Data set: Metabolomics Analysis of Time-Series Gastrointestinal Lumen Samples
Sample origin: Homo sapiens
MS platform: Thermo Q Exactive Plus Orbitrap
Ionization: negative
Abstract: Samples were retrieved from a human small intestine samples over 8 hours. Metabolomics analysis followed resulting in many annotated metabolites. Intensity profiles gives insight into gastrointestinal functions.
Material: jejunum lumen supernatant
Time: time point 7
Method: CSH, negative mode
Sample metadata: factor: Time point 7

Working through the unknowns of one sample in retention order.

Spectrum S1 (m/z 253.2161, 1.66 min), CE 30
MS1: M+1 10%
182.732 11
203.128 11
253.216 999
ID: The ion is C16H29O2-. A better scan would help confirm this.

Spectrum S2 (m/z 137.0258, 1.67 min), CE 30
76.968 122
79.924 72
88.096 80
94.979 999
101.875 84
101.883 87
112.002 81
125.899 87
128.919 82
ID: Reads as inorganic or metal-containing ion. Confidence 0.65.

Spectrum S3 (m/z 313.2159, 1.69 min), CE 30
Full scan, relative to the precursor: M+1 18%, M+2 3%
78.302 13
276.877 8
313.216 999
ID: Best ion formula, uncertain: C21H29O2-. A better scan would help confirm this.

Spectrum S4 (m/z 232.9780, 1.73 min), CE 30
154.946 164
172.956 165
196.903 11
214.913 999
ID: Reads as inorganic or metal-containing ion. Confidence 0.80. The spectrum may be mixed.

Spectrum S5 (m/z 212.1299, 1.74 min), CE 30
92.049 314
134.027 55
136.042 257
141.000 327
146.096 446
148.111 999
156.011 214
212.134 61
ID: Unassigned. The spectrum may be mixed.

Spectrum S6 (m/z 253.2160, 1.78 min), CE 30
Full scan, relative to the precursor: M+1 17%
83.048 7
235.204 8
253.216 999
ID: The ion is C16H29O2-. Confidence 0.93.
Peak formulas, by exact mass: 253.216 = C16H29O2- (precursor); 235.204 = C16H27O- (loss of H2O)

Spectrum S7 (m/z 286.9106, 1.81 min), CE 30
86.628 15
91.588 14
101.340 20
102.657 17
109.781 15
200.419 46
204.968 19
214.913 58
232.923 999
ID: Reads as metal adduct ion. Confidence 0.62.

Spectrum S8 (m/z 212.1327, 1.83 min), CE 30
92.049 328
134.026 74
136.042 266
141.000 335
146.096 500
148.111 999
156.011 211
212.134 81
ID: Not annotated. The spectrum may be mixed.

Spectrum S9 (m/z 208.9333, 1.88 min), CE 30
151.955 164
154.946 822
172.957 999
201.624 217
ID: The ion is C7H4Cl3O-. A better scan would help confirm this.

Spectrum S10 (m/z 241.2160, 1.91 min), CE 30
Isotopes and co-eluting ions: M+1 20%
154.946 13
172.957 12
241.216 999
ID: Best ion formula, uncertain: C15H29O2-. A better scan would help confirm this.

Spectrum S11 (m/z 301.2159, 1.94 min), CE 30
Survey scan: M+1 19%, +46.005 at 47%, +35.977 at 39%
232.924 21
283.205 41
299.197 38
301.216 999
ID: Best ion formula, uncertain: C20H29O2-. A better scan would help confirm this.

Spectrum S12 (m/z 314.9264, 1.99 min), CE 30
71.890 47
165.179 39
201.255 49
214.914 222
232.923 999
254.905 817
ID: Reads as inorganic or metal-containing ion. Confidence 0.80.

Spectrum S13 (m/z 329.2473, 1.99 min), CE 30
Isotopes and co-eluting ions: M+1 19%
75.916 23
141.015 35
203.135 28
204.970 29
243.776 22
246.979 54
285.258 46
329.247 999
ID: The ion is C22H33O2-.

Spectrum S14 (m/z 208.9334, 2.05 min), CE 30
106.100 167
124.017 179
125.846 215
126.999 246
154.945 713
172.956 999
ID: Ion C7H4Cl3O-, likely [M-H]- of C7H5Cl3O; structure open. A better scan would help confirm this. Confidence 0.77.
Peak formulas, by exact mass: 172.956 = C7H3Cl2O- (loss of HCl)

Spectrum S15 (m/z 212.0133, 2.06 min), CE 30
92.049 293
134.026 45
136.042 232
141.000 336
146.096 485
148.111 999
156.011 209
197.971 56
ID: No confident match or formula. The spectrum may be mixed.
